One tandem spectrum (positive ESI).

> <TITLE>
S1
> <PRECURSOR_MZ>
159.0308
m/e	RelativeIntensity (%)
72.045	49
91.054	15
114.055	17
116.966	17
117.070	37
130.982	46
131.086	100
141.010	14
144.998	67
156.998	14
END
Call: By mass alone: 72.045 C3H6NO+. Eluted at 747 s.

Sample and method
Mass spectrometer: Q Exactive HF
Study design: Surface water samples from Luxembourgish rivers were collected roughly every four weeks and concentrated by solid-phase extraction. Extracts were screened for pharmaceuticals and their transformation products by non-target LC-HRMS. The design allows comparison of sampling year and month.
This injection: setting: river, Luxembourg monitoring; extract: solid-phase extraction (HLB disk), acetonitrile/water 10:90; material: river surface water; method: LC-HRMS Q Exactive HF, positive mode
Dataset: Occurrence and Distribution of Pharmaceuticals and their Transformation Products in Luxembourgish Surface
